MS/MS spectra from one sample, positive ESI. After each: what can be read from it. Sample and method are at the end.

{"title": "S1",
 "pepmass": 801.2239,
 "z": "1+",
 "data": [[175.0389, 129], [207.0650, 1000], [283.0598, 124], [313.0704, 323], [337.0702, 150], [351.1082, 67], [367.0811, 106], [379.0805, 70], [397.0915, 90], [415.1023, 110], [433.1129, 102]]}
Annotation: Tentatively 6'''-O-Sinapoylsaponarin, COc1cc(C=CC(=O)OCC2OC(Oc3cc4oc(-c5ccc(O)cc5)cc(=O)c4c(O)c3C3OC(CO)C(O)C(O)C3O)C(O)C(O)C2O)cc(OC)c1O or a related isomer (C38H40O19, [M+H]+). Likely class: Flavonoids. Elutes at 4.5 min.
Candidates for C38H40O19 [M+H]+, with the chance of each: 14% 6'''-O-Sinapoylsaponarin, COc1cc(C=CC(=O)OCC2OC(Oc3cc4oc(-c5ccc(O)cc5)cc(=O)c4c(O)c3C3OC(CO)C(O)C(O)C3O)C(O)C(O)C2O)cc(OC)c1O; 9% 2''-O-(6-sinapoylglucosyl)isovitexin, COc1cc(C=CC(=O)OCC2OC(OC3C(c4c(O)cc5oc(-c6ccc(O)cc6)cc(=O)c5c4O)OC(CO)C(O)C3O)C(O)C(O)C2O)cc(OC)c1O; 77% none of these

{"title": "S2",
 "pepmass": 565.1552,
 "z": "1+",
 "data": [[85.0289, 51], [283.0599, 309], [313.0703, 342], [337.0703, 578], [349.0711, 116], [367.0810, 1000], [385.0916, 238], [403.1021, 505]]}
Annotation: Neutral losses: C6H10O5 to 403.1021, C6H12O6 to 385.0916. Tentatively O=c1cc(-c2ccc(O)cc2)oc2cc(OC3OC(CO)C(O)C(O)C3O)c(C3OCC(O)C(O)C3O)c(O)c12 or a related isomer (C26H28O14, [M+H]+). Likely class: Flavonoids. Elutes at 4.6 min.

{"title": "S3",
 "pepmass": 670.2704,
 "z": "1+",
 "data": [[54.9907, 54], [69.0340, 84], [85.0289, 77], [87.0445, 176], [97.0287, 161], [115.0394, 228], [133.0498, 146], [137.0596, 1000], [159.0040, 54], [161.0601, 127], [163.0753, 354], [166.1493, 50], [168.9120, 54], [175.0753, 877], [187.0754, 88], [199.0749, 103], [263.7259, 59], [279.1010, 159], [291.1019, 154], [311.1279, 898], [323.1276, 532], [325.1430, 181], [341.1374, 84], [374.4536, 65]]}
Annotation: Tentatively COc1cc(C2Oc3c(OC)cc(C=CCOC4OC(CO)C(O)C(O)C4OC4OCC(O)(CO)C4O)cc3C2CO)ccc1O or a related isomer (C31H40O15, [M+NH4]+). Likely class: 2-arylbenzofuran flavonoids. Elutes at 4.6 min.
Candidates for C31H40O15 [M+NH4]+, with the chance of each: 30% COc1cc(C2Oc3c(OC)cc(C=CCO)cc3C2CO)ccc1OC1OC(CO)C(O)C(O)C1OC1OCC(O)(CO)C1O; 9% COc1cc(C2Oc3c(OC)cc(C=CCOC4OC(CO)C(O)C(O)C4OC4OCC(O)(CO)C4O)cc3C2CO)ccc1O; 5% COc1cc(C2Oc3c(OC)cc(C=CCOC4OC(COC5OCC(O)(CO)C5O)C(O)C(O)C4O)cc3C2CO)ccc1O; 56% none of these

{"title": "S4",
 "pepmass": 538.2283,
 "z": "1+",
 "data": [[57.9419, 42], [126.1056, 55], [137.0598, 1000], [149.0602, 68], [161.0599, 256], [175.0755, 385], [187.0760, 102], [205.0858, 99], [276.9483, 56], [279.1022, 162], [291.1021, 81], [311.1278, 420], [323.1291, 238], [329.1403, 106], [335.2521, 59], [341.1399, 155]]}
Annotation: Tentatively COc1cc(C2Oc3c(OC)cc(C=CCO)cc3C2COC2OC(CO)C(O)C(O)C2O)ccc1O or a related isomer (C26H32O11, [M+NH4]+). Likely class: 2-arylbenzofuran flavonoids. Elutes at 4.4 min.
Candidates for C26H32O11 [M+NH4]+, with the chance of each: 30% Dehydrodiconiferyl alcohol 4-O-beta-D-glucopyranoside, COc1cc(C2Oc3c(OC)cc(C=CCO)cc3C2CO)ccc1OC1OC(CO)C(O)C(O)C1O; 5% COc1cc(C2Oc3c(OC)cc(C=CCO)cc3C2COC2OC(CO)C(O)C(O)C2O)ccc1O; 5% COc1cc(C2Oc3c(OC)cc(C=CCOC4OC(CO)C(O)C(O)C4O)cc3C2CO)ccc1O; 60% none of these

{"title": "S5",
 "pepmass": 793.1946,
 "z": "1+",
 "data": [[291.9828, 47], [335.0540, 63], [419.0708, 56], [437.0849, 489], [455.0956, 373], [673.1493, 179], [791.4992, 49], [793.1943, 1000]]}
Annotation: Tentatively 6'''-Feruloylsaponarin, COc1cc(C=CC(=O)OCC2OC(Oc3cc4oc(-c5ccc(O)cc5)cc(=O)c4c(O)c3C3OC(CO)C(O)C(O)C3O)C(O)C(O)C2O)ccc1O or a related isomer (C37H38O18, [M+Na]+). Likely class: Flavonoids. Elutes at 4.6 min.
Candidates for C37H38O18 [M+Na]+, with the chance of each: 19% 6'''-Feruloylsaponarin, COc1cc(C=CC(=O)OCC2OC(Oc3cc4oc(-c5ccc(O)cc5)cc(=O)c4c(O)c3C3OC(CO)C(O)C(O)C3O)C(O)C(O)C2O)ccc1O; 13% 2''-O-(6-feruloylglucosyl)isovitexin, COc1cc(C=CC(=O)OCC2OC(OC3C(c4c(O)cc5oc(-c6ccc(O)cc6)cc(=O)c5c4O)OC(CO)C(O)C3O)C(O)C(O)C2O)ccc1O; 4% isovitexin 7-O-[isoferuloyl]-glucoside, COc1ccc(C=CC(=O)OCC2OC(Oc3cc4oc(-c5ccc(O)cc5)cc(=O)c4c(O)c3C3OC(CO)C(O)C(O)C3O)C(O)C(O)C2O)cc1O; 64% none of these

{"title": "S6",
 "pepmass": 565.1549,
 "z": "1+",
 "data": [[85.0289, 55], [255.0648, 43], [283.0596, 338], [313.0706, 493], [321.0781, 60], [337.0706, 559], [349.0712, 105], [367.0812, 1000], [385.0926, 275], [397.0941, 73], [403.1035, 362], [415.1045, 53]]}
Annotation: Neutral losses: C6H12O6 to 385.0926. Tentatively O=c1cc(-c2ccc(O)cc2)oc2cc(OC3OC(CO)C(O)C(O)C3O)c(C3OCC(O)C(O)C3O)c(O)c12 or a related isomer (C26H28O14, [M+H]+). Likely class: Flavonoids. Elutes at 4.5 min.

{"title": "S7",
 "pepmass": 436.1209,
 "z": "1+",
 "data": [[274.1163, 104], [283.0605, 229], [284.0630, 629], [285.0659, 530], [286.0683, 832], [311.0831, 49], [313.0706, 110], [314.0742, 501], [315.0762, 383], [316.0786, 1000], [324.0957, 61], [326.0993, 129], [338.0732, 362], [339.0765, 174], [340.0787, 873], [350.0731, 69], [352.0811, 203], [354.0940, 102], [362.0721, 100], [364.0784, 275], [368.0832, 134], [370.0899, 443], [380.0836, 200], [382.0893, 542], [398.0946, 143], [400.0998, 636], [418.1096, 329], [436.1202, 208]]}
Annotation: Reads as iron adduct ion (FeC17H32O7S+). Elutes at 4.5 min.

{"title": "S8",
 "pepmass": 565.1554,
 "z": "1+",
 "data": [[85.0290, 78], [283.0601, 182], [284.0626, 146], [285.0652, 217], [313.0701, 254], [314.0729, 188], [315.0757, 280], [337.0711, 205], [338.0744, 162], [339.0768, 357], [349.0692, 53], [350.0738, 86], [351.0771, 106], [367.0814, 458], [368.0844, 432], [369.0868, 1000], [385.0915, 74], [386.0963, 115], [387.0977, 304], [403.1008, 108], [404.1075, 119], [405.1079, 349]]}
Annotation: Likely formula C26H28O14 ([M+H]+, ion C26H29O14+). Much of the strong signal is not assigned to this ion. Elutes at 4.4 min.

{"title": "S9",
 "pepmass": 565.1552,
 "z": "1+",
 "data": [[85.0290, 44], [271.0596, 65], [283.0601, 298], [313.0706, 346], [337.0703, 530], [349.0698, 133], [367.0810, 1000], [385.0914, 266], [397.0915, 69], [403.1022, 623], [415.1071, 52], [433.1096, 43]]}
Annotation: Neutral losses: C6H10O5 to 403.1022, C6H12O6 to 385.0914. Tentatively O=c1cc(-c2ccc(O)cc2)oc2cc(OC3OC(CO)C(O)C(O)C3O)c(C3OCC(O)C(O)C3O)c(O)c12 or a related isomer (C26H28O14, [M+H]+). Likely class: Flavonoids. Elutes at 4.6 min.

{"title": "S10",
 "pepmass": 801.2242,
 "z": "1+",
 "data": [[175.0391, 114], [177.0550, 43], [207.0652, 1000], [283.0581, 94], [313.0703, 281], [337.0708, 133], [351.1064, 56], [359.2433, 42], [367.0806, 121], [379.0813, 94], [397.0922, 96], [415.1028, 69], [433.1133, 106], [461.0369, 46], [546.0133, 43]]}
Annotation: Tentatively 6'''-O-Sinapoylsaponarin, COc1cc(C=CC(=O)OCC2OC(Oc3cc4oc(-c5ccc(O)cc5)cc(=O)c4c(O)c3C3OC(CO)C(O)C(O)C3O)C(O)C(O)C2O)cc(OC)c1O or a related isomer (C38H40O19, [M+H]+). Likely class: Flavonoids. Elutes at 4.5 min.
Candidates for C38H40O19 [M+H]+, with the chance of each: 14% 6'''-O-Sinapoylsaponarin, COc1cc(C=CC(=O)OCC2OC(Oc3cc4oc(-c5ccc(O)cc5)cc(=O)c4c(O)c3C3OC(CO)C(O)C(O)C3O)C(O)C(O)C2O)cc(OC)c1O; 9% 2''-O-(6-sinapoylglucosyl)isovitexin, COc1cc(C=CC(=O)OCC2OC(OC3C(c4c(O)cc5oc(-c6ccc(O)cc6)cc(=O)c5c4O)OC(CO)C(O)C3O)C(O)C(O)C2O)cc(OC)c1O; 77% none of these

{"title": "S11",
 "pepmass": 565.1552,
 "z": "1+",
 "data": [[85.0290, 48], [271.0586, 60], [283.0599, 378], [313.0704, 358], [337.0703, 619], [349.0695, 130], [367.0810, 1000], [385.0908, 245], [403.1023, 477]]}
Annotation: Neutral losses: C6H10O5 to 403.1023, C6H12O6 to 385.0908. Tentatively O=c1cc(-c2ccc(O)cc2)oc2cc(OC3OC(CO)C(O)C(O)C3O)c(C3OCC(O)C(O)C3O)c(O)c12 or a related isomer (C26H28O14, [M+H]+). Likely class: Flavonoids. Elutes at 4.6 min.

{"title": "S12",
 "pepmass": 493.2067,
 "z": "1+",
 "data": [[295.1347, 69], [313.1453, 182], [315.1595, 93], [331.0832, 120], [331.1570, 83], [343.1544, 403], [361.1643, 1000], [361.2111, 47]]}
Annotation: Neutral losses: C5H8O4 to 361.1643. Likely formula C25H32O10 ([M+H]+, ion C25H33O10+). Elutes at 4.8 min.

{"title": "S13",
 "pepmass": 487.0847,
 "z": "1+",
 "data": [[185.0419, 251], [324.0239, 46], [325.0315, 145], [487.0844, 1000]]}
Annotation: Neutral losses: C6H10O5 to 325.0315. Tentatively Hyperoside, O=c1c(OC2OC(CO)C(O)C(O)C2O)c(-c2ccc(O)c(O)c2)oc2cc(O)cc(O)c12 or a related isomer (C21H20O12, [M+Na]+). Likely class: Flavonoids. Elutes at 4.6 min.
Candidates for C21H20O12 [M+Na]+, with the chance of each: 65% Hyperoside, O=c1c(OC2OC(CO)C(O)C(O)C2O)c(-c2ccc(O)c(O)c2)oc2cc(O)cc(O)c12; 8% Isoquercitroside, O=c1c(OC2OC(C(O)CO)C(O)C2O)c(-c2ccc(O)c(O)c2)oc2cc(O)cc(O)c12; 27% none of these

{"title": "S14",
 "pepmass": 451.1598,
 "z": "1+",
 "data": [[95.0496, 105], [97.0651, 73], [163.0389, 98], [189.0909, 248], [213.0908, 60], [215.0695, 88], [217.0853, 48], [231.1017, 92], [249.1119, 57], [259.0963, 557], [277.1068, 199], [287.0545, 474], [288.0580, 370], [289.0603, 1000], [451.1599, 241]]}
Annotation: The ion is C22H27O10+. This scan alone may not settle the call. Elutes at 4.5 min.

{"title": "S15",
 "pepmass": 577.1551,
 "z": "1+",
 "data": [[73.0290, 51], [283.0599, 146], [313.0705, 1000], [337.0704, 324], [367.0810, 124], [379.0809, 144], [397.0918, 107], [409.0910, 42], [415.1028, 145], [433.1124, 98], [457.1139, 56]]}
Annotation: Neutral losses: C6H10O5 to 415.1028, C6H12O6 to 397.0918. Likely formula C27H28O14 ([M+H]+, ion C27H29O14+). Likely class: Flavonoids. Elutes at 4.6 min.

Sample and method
Source: Thunbergia battiscombei
Mass spectrometer: Orbitrap Fusion
Sample: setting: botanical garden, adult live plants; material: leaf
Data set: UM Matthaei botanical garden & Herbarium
Keywords: Plant peptides
